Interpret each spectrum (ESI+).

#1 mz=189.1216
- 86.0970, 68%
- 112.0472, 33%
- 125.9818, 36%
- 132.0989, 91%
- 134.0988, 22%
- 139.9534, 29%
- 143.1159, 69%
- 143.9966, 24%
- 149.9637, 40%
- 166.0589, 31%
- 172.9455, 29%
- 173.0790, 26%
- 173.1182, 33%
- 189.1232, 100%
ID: Ion formula C8H17N2O3+; adduct and structure open. This scan alone may not settle the call. Much of the strong signal is not assigned to this ion. Observed at 0.9 min.

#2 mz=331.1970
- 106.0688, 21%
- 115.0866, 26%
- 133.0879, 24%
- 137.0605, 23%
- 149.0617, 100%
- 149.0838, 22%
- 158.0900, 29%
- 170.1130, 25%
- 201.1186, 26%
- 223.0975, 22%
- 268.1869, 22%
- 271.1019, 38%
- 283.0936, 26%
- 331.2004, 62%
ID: Low-mass fragments fit 115.0866 C5H11N2O+. Observed at 2.1 min.

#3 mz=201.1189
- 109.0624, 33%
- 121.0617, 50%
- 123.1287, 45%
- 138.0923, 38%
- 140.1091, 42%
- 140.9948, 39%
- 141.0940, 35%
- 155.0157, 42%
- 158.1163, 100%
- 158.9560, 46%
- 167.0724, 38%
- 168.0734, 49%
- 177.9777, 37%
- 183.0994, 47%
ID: Unassigned. Observed at 2.2 min.

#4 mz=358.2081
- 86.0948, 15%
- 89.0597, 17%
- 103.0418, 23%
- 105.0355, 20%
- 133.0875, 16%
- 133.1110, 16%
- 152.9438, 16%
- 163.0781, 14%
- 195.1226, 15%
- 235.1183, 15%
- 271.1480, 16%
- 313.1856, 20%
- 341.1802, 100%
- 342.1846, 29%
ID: Neutral losses: NH3 to 341.1802, CH3NO to 313.1856. Low-mass fragments fit 89.0597 C4H9O2+, 86.0948 C5H12N+. Commonly read as 89.0597 (polyethylene glycol unit), 86.0948 (leucine or isoleucine immonium), though other structures fit. Observed at 2.4 min.

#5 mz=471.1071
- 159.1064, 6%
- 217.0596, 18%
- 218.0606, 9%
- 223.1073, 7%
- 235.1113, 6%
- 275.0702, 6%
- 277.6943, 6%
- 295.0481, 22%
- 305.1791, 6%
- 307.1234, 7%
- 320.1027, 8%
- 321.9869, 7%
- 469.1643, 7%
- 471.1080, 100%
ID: Candidate ion formulas, none certain: C19H23N2O10S+ (score 0.10, explains 69%). Observed at 2.8 min.

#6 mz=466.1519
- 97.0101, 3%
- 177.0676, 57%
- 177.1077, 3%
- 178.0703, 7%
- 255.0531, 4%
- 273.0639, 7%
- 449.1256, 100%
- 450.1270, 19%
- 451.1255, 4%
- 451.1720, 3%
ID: Neutral losses: NH3 to 449.1256. Observed at 2.9 min.

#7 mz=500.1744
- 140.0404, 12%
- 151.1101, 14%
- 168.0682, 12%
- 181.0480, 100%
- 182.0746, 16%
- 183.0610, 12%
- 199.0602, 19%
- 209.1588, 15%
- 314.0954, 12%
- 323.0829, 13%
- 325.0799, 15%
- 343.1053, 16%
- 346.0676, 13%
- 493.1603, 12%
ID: C22H30NO12+; most likely C22H26O12 as [M+NH4]+. No structure assigned. This scan alone may not settle the call. (p = 0.80). Observed at 3.0 min.
Ranked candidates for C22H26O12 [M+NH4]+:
  4-Hydroxy-2-methoxyphenol 1-O-(6-O-syringoyl)glucoside, COc1cc(O)ccc1OC1OC(COC(=O)c2cc(OC)c(O)c(OC)c2)C(O)C(O)C1O: 0.26
  COc1cc(OC2OC(COC(=O)c3cc(OC)c(O)c(OC)c3)C(O)C(O)C2O)ccc1O: 0.11
  COc1ccc(OC2OC(COC(=O)c3cc(OC)c(O)c(OC)c3)C(O)C(O)C2O)c(O)c1: 0.07
  something else: 0.56
Annotated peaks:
  199.0602 C9H11O5+
  181.0480 C9H9O4+
  151.1101 C10H15O+

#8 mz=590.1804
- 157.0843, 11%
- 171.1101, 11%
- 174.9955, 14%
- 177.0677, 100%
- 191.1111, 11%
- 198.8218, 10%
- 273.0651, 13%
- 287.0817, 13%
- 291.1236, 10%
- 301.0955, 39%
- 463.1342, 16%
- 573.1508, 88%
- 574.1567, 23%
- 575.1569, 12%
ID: Neutral losses: NH3 to 573.1508. Candidate ion formulas, none certain: C27H32N3O10S+ (score 0.24, explains 92%). Observed at 3.0 min.

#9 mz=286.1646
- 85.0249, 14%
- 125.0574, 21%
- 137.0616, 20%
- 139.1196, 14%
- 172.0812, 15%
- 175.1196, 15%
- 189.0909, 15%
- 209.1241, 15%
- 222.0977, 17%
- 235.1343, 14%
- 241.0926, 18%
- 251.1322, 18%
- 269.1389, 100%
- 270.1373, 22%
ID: Neutral losses: NH3 to 269.1389. Candidate ion formulas, none certain: C14H24NO5+ (score 0.55, explains 40%). The first would be C14H20O5 as [M+NH4]+. If C14H24NO5+: fragments: 269.1389 C14H21O5+, 189.0909 C12H13O2+. Observed at 3.2 min.

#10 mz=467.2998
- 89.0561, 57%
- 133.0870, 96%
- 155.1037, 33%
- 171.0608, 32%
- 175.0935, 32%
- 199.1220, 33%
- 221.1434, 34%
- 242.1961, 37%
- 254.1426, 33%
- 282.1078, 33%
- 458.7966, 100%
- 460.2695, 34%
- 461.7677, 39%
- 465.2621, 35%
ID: Unknown. Observed at 3.4 min.

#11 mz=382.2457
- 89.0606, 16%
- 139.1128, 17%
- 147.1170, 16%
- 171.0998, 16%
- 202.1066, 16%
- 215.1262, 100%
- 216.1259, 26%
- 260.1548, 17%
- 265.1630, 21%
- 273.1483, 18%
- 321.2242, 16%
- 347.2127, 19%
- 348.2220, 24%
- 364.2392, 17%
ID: Low-mass fragments fit 147.1170 C11H15+, 139.1128 C9H15O+, 89.0606 C4H9O2+. Commonly read as 89.0606 (polyethylene glycol unit), though other structures fit. Observed at 3.7 min.

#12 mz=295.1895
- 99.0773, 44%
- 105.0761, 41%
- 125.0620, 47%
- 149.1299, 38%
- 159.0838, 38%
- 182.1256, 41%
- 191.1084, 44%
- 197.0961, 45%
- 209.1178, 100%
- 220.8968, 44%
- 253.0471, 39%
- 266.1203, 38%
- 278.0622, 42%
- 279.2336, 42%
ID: Ion formula probably C17H27O4+. This spectrum alone may not be enough to confirm it. Much of the strong signal is not assigned to this ion. Observed at 4.0 min.

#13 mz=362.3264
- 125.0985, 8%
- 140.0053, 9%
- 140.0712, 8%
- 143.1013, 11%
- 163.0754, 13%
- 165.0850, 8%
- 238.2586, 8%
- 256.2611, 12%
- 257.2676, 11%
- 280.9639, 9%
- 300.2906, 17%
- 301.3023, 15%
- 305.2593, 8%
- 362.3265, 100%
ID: Ion formula probably C20H44NO4+. Observed at 4.9 min.

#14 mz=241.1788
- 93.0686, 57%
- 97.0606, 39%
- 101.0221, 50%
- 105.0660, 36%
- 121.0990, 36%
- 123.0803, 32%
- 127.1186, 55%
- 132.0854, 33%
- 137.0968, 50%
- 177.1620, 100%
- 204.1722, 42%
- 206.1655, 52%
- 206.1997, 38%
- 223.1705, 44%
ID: Ion formula probably C14H25O3+. This scan alone may not settle the call. (p = 0.68). Observed at 5.4 min.
Annotated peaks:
  223.1705 C14H23O2+ loss of H2O
  177.1620 C13H21+ loss of CH2O2 + H2O
  137.0968 C9H13O+
  123.0803 C8H11O+
  101.0221 C4H5O3+
  93.0686 C7H9+

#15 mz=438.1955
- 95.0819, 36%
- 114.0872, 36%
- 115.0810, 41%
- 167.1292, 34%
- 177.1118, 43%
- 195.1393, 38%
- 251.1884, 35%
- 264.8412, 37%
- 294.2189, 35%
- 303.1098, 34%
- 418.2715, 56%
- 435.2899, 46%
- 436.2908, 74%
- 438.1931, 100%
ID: Neutral losses: C12H20O10 to 114.0872. Observed at 5.5 min.

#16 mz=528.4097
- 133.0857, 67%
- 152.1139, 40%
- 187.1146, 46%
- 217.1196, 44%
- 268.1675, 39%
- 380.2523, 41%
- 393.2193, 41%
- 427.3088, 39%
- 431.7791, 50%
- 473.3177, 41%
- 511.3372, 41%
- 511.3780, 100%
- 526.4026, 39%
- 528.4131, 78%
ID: Ion formula probably C26H58NO9+. This spectrum alone may not be enough to confirm it. Much of the strong signal is not assigned to this ion. Observed at 5.9 min.

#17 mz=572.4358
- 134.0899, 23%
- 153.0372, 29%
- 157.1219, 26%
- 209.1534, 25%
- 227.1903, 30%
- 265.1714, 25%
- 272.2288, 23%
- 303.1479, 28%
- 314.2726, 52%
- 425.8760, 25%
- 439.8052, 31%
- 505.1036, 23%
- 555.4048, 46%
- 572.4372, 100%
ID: Ion formula probably C28H62NO10+. This spectrum alone may not be enough to confirm it. Much of the strong signal is not assigned to this ion. Observed at 5.9 min.

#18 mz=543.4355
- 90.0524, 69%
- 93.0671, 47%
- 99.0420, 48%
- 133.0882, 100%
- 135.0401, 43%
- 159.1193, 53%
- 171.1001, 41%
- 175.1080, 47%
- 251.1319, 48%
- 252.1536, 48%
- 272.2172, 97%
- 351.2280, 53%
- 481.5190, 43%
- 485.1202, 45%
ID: Ion formula C30H59N2O6+; adduct and structure open. This scan alone may not settle the call. Much of the strong signal is not assigned to this ion. Observed at 6.0 min.

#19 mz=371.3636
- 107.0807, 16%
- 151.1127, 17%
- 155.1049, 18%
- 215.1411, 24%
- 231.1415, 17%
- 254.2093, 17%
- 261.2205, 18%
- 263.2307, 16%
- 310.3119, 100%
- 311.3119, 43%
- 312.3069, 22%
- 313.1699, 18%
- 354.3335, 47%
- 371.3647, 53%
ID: Ion formula probably C22H47N2O2+. Much of the strong signal is not assigned to this ion. Observed at 6.4 min.

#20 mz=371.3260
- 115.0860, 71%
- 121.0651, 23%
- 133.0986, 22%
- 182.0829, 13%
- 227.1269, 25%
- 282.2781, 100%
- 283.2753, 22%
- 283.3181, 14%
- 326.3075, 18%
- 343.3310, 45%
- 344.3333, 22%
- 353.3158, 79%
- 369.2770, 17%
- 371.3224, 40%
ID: Neutral losses: H2O to 353.3158, CO to 343.3310. Candidate ion formulas, none certain: C21H43N2O3+ (score 0.92, explains 56%). The first would be C21H42N2O3 as [M+H]+. If C21H43N2O3+: assigned ions: 353.3158 C21H41N2O2+, 343.3310 C20H43N2O2+, 326.3075 C20H40NO2+, 283.2753 C17H35N2O+, 282.2781 C18H36NO+, 121.0651 C8H9O+, 115.0860 C5H11N2O+. Observed at 6.7 min.

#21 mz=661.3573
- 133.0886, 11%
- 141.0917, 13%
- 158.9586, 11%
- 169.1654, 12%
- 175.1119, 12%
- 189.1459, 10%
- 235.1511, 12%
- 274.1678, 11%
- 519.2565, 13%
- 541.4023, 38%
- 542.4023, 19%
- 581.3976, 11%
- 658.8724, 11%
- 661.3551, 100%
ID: No annotation. Observed at 7.7 min.

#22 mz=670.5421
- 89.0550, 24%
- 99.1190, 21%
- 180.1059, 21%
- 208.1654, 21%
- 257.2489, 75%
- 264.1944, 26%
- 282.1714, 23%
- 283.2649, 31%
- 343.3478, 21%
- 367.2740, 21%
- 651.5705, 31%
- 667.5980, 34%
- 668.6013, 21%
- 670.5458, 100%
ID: Not annotated. Observed at 8.1 min.

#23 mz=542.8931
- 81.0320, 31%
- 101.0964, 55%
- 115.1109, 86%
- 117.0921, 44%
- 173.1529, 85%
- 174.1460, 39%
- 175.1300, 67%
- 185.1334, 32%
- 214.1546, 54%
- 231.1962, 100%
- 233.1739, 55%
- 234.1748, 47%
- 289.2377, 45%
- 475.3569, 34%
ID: Low-mass fragments fit 117.0921 C6H13O2+. Observed at 8.8 min.

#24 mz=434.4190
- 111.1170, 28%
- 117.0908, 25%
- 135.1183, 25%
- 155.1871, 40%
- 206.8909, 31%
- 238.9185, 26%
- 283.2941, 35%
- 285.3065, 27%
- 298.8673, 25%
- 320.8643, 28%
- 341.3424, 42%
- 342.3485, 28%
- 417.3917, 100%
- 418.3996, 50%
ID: Ion formula C25H56NO4+; adduct and structure open. This scan alone may not settle the call. Much of the strong signal is not assigned to this ion. Observed at 9.3 min.

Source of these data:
Sample origin: Homo sapiens
MS platform: maXis
Time: week 9
Method: C18 positive ESI, maXis Q-TOF
Material: skin swab, Arm
Treatment: personal products resumed
Clinical group: healthy
Project: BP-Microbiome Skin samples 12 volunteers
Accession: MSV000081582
